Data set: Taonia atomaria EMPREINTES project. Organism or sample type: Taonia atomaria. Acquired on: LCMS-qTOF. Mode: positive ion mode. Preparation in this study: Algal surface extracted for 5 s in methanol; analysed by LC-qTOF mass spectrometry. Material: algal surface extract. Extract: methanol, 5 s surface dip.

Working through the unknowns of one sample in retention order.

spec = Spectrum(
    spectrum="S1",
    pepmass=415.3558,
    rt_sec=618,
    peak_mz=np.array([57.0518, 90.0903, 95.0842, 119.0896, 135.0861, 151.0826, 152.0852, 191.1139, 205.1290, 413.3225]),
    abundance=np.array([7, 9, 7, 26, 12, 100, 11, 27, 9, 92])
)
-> Tentative composition C28H47O2+. A better scan would help confirm this. Much of the strong signal is not assigned to this ion.

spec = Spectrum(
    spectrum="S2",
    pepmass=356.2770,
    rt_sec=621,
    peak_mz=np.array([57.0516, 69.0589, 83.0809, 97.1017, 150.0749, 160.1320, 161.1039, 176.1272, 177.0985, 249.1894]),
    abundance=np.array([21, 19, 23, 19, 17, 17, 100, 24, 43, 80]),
    ann=["", "", "", "C7H13+", "", "C8H18NO2+", "", "C8H18NO3+", "", ""]
)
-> Tentative composition C20H38NO4+. A better scan would help confirm this. Estimated probability 0.75.

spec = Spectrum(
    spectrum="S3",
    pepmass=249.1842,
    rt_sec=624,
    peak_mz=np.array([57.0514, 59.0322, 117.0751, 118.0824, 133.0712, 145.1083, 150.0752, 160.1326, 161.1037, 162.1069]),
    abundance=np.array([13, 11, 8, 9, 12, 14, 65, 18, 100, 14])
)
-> Tentative composition C16H25O2+. A better scan would help confirm this. Much of the strong signal is not assigned to this ion.

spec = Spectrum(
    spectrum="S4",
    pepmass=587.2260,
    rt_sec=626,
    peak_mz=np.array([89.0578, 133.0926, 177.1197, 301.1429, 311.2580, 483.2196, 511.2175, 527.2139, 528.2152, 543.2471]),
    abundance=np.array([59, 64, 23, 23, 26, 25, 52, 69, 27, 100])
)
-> Formula: undetermined. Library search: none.

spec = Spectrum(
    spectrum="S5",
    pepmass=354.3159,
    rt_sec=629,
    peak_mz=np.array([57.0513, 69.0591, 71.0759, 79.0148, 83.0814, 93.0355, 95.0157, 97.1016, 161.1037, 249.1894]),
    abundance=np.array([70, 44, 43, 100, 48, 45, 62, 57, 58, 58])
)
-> By mass alone: 97.1016 C7H13+. Formula: undetermined. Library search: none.

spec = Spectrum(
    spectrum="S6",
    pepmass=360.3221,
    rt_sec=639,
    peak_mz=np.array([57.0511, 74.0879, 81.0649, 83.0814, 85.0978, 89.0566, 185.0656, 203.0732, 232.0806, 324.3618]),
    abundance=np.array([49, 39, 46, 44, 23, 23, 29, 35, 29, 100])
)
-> Ion formula C22H43NNaO+; adduct and structure open. Another ion of the same compound would help confirm this. Much of the strong signal is not assigned to this ion.

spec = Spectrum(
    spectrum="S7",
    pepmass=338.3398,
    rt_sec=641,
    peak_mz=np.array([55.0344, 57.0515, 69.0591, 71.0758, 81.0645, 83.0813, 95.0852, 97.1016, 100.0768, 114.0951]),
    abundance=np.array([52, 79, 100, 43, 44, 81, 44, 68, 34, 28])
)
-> Tentative composition C22H44NO+. Much of the strong signal is not assigned to this ion.

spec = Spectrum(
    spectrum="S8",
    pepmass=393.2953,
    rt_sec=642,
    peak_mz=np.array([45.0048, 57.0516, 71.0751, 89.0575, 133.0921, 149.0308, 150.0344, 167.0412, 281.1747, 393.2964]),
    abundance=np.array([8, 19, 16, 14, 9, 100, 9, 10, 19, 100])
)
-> Tentative composition C22H42NaO4+. A better scan would help confirm this. Much of the strong signal is not assigned to this ion.
